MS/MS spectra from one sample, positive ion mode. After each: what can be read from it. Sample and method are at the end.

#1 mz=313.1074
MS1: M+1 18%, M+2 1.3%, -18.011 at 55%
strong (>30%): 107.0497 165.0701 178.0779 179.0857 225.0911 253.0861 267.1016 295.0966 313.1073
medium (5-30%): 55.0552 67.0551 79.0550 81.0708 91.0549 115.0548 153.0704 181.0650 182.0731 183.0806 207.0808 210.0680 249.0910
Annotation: Precursor loses C5H8O4 to 181.0650. The ion is C18H17O5+. Eluted at 211 s. CE 60.
Candidates for C18H16O5 [M+H]+, with the chance of each: O=C1CCc2ccc(O)c(c2)Oc2cccc(c2)C2OC2CO1 (11%); Combretastatin D-1, O=C1CCc2ccc(O)c(c2)Oc2ccc(cc2)C2OC2CO1 (4%); none of these (85%)

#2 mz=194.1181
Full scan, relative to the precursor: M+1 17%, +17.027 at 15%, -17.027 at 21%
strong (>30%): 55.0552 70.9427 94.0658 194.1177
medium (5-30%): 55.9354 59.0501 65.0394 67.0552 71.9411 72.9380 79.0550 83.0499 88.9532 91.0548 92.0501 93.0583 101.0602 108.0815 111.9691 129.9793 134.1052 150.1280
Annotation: Precursor loses CO2 to 150.1280. Ion formula probably C11H16NO2+. This spectrum alone may not be enough to confirm it. Eluted at 189 s. CE 60.
Candidates for C11H16NO2 [M]+, with the chance of each: 5-(2-methylpyridin-1-ium-1-yl)pentanoic acid, Cc1cccc[n+]1CCCCC(=O)O (22%); 5-(4-methylpyridin-1-ium-1-yl)pentanoic acid, Cc1cc[n+](CCCCC(=O)O)cc1 (14%); none of these (64%)

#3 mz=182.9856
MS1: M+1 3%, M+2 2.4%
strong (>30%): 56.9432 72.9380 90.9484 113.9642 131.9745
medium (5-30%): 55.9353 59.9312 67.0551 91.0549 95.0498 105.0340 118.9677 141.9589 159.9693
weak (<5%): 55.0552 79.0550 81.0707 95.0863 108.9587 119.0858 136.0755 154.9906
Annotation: Likely iron adduct ion: FeC5H7N2O2+. This scan alone may not settle the call. Eluted at 200 s. CE 60.

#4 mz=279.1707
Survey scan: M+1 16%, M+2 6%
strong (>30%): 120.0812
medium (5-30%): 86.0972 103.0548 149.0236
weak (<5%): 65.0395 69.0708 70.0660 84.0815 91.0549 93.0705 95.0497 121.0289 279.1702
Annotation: Tentatively H-Ile-Phe, CCC(C)C(N)C(=O)NC(Cc1ccccc1)C(=O)O or a related isomer (C15H22N2O3, [M+H]+). Likely class: Carboxylic acids and derivatives. Eluted at 188 s. CE 60.
Candidates for C15H22N2O3 [M+H]+, with the chance of each: H-Leu-Phe-OH, CC(C)CC(N)C(=O)NC(Cc1ccccc1)C(=O)O (12%); H-Phe-Leu-OH, CC(C)CC(NC(=O)C(N)Cc1ccccc1)C(=O)O (6%); H-Ile-Phe, CCC(C)C(N)C(=O)NC(Cc1ccccc1)C(=O)O (5%); Phenylalanylisoleucine, CCC(C)C(NC(=O)C(N)Cc1ccccc1)C(=O)O (3%); none of these (74%)

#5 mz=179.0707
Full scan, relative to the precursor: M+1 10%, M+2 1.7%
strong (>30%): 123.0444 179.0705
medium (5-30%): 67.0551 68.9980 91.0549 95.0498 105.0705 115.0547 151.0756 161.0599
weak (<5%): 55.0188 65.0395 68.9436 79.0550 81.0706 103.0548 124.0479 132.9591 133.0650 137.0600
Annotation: C10H11O3+; most likely C10H10O3 as [M+H]+. No structure assigned. Eluted at 192 s. CE 60.

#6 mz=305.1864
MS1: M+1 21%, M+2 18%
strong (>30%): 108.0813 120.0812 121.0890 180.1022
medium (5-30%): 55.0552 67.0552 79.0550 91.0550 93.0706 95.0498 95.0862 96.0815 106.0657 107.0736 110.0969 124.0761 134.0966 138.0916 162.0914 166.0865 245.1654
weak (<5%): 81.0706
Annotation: Ion formula probably C17H25N2O3+. Eluted at 211 s. CE 60.

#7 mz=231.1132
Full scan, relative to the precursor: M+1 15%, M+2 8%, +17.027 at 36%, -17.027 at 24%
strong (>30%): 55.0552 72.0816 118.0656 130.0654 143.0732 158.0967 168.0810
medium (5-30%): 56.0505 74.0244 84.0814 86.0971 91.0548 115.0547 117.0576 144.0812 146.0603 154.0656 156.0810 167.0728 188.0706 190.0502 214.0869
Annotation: Precursor loses NH3 to 214.0869, C2H5NO2 to 156.0810. Likely Tetrahydroharman-3-carboxylic acid, CC1NC(C(=O)O)Cc2c1[nH]c1ccccc21 (C13H14N2O2, [M+H]+). Likely class: Harmala alkaloids. Eluted at 190 s. CE 60.
Candidates for C13H14N2O2 [M+H]+, with the chance of each: Tetrahydroharman-3-carboxylic acid, CC1NC(C(=O)O)Cc2c1[nH]c1ccccc21 (81%); CC1c2c([nH]c3ccccc23)CNC1C(=O)O (7%); none of these (12%)

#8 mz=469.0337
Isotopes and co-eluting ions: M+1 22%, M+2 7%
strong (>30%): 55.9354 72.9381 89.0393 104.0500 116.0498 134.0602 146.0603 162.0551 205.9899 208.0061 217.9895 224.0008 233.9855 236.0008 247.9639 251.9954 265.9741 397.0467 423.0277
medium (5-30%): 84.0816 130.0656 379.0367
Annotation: Low-mass fragments fit 130.0656 C9H8N+, 116.0498 C8H6N+, 104.0500 C7H6N+, 89.0393 C7H5+, 84.0816 C5H10N+. No formula scored well. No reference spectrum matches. Eluted at 185 s. CE 60.

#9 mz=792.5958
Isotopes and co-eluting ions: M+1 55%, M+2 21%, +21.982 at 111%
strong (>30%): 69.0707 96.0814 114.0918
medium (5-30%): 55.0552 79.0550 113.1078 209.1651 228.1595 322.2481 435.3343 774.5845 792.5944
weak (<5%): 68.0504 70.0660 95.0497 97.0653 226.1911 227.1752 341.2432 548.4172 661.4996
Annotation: Ion formula probably C42H78N7O7+. Eluted at 202 s. CE 60.
Candidates for C42H77N7O7 [M+H]+, with the chance of each: O=C1CCCCCNC(=O)CCCCCNC(=O)CCCCCNC(=O)CCCCCNC(=O)CCCCCNC(=O)CCCCCNC(=O)CCCCCN1 (38%); none of these (62%)

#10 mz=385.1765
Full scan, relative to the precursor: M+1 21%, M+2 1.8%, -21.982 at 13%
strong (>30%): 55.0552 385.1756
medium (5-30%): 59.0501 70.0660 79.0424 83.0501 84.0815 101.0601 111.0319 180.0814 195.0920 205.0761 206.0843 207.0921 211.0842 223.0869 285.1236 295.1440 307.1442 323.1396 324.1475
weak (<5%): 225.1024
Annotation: Low-mass fragments fit 101.0601 C5H9O2+, 84.0815 C5H10N+, 83.0501 C5H7O+, 70.0660 C4H8N+. No formula scored well. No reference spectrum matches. Eluted at 175 s. CE 60.

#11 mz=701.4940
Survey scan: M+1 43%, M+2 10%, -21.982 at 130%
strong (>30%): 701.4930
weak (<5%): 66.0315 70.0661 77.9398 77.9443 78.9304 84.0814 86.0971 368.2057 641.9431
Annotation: Low-mass fragments fit 86.0971 C5H12N+, 84.0814 C5H10N+. No formula scored well. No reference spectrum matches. Eluted at 198 s. CE 60.

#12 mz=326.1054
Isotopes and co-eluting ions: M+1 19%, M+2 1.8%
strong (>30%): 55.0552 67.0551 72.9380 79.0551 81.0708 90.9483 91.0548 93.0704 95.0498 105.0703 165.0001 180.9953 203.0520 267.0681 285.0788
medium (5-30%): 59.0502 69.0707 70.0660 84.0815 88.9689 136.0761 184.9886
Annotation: Low-mass fragments fit 105.0703 C8H9+, 93.0704 C7H9+, 91.0548 C7H7+, 79.0551 C6H7+, 67.0551 C5H7+. No formula scored well. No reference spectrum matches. Eluted at 198 s. CE 60.

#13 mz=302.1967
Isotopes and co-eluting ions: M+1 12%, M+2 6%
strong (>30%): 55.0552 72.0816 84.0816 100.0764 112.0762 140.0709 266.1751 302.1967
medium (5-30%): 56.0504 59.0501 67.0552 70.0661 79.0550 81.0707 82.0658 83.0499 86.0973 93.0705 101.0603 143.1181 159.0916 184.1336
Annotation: C15H28NO5+; most likely C15H27NO5 as [M+H]+. No structure assigned. Eluted at 181 s. CE 60.

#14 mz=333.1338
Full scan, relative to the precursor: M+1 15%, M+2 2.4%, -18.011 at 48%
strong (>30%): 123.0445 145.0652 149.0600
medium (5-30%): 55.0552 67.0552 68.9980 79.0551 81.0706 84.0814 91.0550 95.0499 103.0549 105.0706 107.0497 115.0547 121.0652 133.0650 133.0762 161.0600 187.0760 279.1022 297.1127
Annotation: Precursor loses C6H10O4 to 187.0760. Ion formula probably C18H21O6+. Eluted at 190 s. CE 60.

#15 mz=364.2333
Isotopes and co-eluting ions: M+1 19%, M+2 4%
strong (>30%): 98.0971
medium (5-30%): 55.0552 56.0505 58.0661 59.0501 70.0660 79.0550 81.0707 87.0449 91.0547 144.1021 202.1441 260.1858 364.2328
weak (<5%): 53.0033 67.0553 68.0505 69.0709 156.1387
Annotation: C17H34NO7+; most likely C17H33NO7 as [M+H]+. No structure assigned. Likely class: Carboxylic acids and derivatives. Eluted at 206 s. CE 60.

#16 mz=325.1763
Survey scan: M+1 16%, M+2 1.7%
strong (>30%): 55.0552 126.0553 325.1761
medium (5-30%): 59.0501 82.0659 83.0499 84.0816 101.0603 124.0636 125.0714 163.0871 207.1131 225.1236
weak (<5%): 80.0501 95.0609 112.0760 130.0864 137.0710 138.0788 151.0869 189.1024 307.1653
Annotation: Ion formula probably C16H25N2O5+. This spectrum alone may not be enough to confirm it. Eluted at 179 s. CE 60.

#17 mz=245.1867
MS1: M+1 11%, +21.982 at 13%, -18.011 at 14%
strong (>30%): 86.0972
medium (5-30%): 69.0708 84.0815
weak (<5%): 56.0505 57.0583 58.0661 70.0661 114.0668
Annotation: Tentatively H-Leu-Ile-OH, CCC(C)C(NC(=O)C(N)CC(C)C)C(=O)O or a related isomer (C12H24N2O3, [M+H]+). Likely class: Carboxylic acids and derivatives. Eluted at 179 s. CE 60.

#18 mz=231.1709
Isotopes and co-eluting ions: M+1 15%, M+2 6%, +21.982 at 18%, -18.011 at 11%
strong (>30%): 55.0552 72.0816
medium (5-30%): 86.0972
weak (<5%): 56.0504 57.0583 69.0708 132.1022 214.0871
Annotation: Tentatively Valylleucine, CC(C)CC(NC(=O)C(N)C(C)C)C(=O)O or a related isomer (C11H22N2O3, [M+H]+). Likely class: Carboxylic acids and derivatives. Eluted at 177 s. CE 60.
Candidates for C11H22N2O3 [M+H]+, with the chance of each: Valylleucine, CC(C)CC(NC(=O)C(N)C(C)C)C(=O)O (60%); ValylIsoleucine, CCC(C)C(NC(=O)C(N)C(C)C)C(=O)O (4%); none of these (36%)

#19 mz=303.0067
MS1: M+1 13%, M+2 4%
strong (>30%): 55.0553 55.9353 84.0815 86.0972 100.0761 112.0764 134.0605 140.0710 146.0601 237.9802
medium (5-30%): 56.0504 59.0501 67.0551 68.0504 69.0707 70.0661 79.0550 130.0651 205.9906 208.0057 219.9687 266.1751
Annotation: Low-mass fragments fit 100.0761 C5H10NO+, 86.0972 C5H12N+, 84.0815 C5H10N+, 79.0550 C6H7+, 70.0661 C4H8N+. No formula scored well. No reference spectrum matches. Eluted at 185 s. CE 60.

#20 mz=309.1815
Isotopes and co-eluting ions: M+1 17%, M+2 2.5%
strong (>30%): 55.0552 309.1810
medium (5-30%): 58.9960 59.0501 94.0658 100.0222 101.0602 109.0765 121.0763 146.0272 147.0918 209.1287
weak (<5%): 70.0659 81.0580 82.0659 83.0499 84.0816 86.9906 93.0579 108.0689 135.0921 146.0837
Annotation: Ion formula probably C16H25N2O4+. This spectrum alone may not be enough to confirm it. Eluted at 175 s. CE 60.

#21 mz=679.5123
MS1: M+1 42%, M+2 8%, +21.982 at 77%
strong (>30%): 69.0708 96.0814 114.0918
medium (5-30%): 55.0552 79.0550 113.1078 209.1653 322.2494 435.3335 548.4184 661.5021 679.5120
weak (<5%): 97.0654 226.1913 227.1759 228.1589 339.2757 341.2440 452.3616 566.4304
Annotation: Likely O=C1CCCCCNC(=O)CCCCCNC(=O)CCCCCNC(=O)CCCCCNC(=O)CCCCCNC(=O)CCCCCN1 (C36H66N6O6, [M+H]+). Likely class: Lactams. Eluted at 198 s. CE 60.
Candidates for C36H66N6O6 [M+H]+, with the chance of each: O=C1CCCCCNC(=O)CCCCCNC(=O)CCCCCNC(=O)CCCCCNC(=O)CCCCCNC(=O)CCCCCN1 (73%); none of these (27%)

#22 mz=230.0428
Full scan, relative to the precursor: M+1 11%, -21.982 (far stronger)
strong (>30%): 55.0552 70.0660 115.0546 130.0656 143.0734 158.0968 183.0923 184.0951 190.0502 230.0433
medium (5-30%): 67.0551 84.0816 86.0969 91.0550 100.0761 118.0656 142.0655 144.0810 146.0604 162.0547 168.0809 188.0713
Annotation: The ion is C10H9NNaO4+. This ion alone may not settle the call. Eluted at 186 s. CE 60.

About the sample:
Species: Rattus norvegicus
MS platform: Thermo Q Exactive Orbitrap
Preparation in this study: Feces (100 mg) extracted with 75% methanol, sonicated, centrifuged and filtered; reversed-phase UPLC HSS T3 column, Thermo Q Exactive Orbitrap.
Treatment: normal saline (control)
Health: healthy control
Material: feces
Sample metadata: duration: 2 weeks; chromatography: Reversed phase; ACQUITY UPLC HSS T3 (100 x 2.1mm, 1.8um)
Dataset: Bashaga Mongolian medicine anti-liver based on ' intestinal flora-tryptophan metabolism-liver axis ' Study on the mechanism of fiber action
